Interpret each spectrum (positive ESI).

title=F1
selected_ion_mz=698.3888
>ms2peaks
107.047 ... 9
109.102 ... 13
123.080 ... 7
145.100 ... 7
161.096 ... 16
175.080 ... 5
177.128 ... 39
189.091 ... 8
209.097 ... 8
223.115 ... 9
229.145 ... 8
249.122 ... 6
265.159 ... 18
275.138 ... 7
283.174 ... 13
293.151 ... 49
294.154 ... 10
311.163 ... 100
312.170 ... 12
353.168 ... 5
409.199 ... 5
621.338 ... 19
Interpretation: Tentative composition C39H56NO10+. A better scan would help confirm this. Eluted at 10.6 min.

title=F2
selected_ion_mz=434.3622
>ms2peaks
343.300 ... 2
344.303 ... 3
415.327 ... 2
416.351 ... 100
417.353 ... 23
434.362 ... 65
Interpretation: Composition C27H48NO3+; not identified further. A better scan would help confirm this. Eluted at 10.5 min.

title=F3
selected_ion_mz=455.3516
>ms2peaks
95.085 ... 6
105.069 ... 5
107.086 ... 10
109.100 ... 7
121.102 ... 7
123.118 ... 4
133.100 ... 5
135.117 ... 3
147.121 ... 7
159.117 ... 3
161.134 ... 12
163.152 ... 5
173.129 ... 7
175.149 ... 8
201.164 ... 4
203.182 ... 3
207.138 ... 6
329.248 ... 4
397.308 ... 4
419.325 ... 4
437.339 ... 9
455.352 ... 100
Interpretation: Composition C30H47O3+; not identified further. A better scan would help confirm this. Eluted at 10.9 min.

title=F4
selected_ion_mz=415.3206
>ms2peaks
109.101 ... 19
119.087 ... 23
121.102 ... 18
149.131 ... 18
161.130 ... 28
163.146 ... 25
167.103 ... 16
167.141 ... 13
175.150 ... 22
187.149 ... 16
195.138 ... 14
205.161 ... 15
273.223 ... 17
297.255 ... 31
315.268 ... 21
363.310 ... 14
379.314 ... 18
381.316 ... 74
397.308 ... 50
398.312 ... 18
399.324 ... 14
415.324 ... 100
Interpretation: Formula candidates: C27H43O3+, score 0.93. Precursor loses H2O to 397.308. By mass alone: 149.131 C11H17+, 109.101 C8H13+. Eluted at 10.5 min.

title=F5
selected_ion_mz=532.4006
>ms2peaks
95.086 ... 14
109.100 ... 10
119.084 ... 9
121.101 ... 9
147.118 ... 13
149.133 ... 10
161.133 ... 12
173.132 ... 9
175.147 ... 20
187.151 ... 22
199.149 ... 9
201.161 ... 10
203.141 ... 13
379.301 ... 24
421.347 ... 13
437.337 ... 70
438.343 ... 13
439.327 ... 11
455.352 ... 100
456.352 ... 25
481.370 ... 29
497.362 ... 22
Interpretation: Tentative composition C32H54NO5+. A better scan would help confirm this. Eluted at 10.6 min.

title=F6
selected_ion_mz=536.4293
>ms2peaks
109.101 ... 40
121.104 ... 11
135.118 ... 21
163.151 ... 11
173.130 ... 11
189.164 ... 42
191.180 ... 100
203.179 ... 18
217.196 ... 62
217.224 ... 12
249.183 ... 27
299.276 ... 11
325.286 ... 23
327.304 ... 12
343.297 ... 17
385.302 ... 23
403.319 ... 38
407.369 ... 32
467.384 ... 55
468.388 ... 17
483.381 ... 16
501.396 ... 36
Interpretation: Peaks explained: 191.180 C14H23+, 189.164 C14H21+, 109.101 C8H13+. Tentatively Aglaiabbreviatin F, CC(=O)OC1CCC2(C)C(CCC3(C)C2CCC2C(C(C)(O)CC=CC(C)(C)OO)CCC23C)C1(C)C or a related isomer (C32H54O5, [M+NH4]+). Eluted at 11.0 min.
Chance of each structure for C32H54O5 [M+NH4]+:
Aglaiabbreviatin F, CC(=O)OC1CCC2(C)C(CCC3(C)C2CCC2C(C(C)(O)CC=CC(C)(C)OO)CCC23C)C1(C)C: 0.33
something else: 0.67

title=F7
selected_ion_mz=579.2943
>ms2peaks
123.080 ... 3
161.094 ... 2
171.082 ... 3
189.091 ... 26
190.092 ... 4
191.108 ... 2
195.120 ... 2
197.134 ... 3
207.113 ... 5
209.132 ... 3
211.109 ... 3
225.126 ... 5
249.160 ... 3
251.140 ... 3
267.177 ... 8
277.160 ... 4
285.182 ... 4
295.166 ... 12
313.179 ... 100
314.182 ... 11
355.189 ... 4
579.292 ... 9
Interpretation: Tentative composition C34H43O8+. Eluted at 10.5 min.

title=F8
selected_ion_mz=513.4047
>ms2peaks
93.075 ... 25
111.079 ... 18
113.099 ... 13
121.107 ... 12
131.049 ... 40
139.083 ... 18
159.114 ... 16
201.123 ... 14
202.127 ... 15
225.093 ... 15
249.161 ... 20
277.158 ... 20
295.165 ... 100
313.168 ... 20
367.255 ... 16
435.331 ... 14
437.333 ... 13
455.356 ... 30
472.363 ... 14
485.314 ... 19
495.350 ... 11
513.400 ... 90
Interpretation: No annotation. Eluted at 10.6 min.

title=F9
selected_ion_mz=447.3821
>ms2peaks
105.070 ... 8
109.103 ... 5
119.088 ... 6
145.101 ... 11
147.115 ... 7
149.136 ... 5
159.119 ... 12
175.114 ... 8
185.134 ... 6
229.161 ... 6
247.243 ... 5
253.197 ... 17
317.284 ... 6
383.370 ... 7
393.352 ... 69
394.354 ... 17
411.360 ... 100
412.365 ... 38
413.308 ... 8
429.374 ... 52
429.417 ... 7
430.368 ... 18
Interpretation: Tentative composition C29H51O3+. A better scan would help confirm this. Eluted at 10.8 min.

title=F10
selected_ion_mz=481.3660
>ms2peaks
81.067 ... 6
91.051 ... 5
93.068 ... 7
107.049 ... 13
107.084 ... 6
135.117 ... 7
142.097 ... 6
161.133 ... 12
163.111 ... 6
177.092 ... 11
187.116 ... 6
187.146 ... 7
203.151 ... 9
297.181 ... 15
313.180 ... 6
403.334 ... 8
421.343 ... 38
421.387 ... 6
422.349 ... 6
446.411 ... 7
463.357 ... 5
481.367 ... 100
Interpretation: Tentative composition C32H49O3+. A better scan would help confirm this. Eluted at 10.5 min.

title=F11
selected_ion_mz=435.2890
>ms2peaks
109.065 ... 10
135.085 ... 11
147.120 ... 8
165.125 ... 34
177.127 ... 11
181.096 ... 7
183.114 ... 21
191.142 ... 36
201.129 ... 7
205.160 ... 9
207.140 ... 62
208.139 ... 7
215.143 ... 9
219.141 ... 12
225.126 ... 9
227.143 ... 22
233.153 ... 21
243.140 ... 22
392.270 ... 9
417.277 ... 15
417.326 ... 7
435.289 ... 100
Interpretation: Precursor loses H2O to 417.277. By mass alone: 109.065 C7H9O+. Eluted at 10.8 min.

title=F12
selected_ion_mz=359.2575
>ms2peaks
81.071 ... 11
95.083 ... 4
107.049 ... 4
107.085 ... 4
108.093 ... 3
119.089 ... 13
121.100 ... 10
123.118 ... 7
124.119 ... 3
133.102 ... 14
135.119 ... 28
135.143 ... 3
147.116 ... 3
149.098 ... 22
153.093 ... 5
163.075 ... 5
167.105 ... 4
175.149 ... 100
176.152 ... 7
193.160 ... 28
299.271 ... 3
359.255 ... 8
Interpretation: Tentative composition C23H35O3+. This spectrum alone may not be enough to confirm it. Eluted at 10.7 min.

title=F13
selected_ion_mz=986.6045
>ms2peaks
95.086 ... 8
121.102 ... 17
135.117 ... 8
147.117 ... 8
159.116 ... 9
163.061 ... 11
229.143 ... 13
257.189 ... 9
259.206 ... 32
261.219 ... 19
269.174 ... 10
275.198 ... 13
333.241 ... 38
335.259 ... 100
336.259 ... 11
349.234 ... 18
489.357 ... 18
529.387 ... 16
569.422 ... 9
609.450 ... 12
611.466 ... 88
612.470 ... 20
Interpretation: By mass alone: 159.116 C12H15+, 147.117 C11H15+, 95.086 C7H11+. Eluted at 10.6 min.

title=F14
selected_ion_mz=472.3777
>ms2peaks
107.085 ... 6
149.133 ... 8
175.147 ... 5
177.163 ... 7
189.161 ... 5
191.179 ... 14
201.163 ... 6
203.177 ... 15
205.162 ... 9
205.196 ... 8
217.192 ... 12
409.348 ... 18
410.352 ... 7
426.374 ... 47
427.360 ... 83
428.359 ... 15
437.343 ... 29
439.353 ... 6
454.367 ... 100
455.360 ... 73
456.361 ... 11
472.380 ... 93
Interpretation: Composition C30H50NO3+; not identified further. Eluted at 10.8 min.

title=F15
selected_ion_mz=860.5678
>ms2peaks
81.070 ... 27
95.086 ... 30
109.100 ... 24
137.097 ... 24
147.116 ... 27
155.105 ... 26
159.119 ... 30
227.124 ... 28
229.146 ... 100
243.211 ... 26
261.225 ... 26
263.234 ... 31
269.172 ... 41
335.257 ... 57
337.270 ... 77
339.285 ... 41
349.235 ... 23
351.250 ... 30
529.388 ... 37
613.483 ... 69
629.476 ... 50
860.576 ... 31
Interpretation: By mass alone: 147.116 C11H15+, 95.086 C7H11+, 81.070 C6H9+. Eluted at 10.6 min.

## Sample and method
Source given for the study: eudicotyledons
Mass spectrometer: Maxis II q-TOF
Preparation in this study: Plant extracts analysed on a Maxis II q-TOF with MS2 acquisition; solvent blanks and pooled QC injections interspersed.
Project: Various plant parts
MassIVE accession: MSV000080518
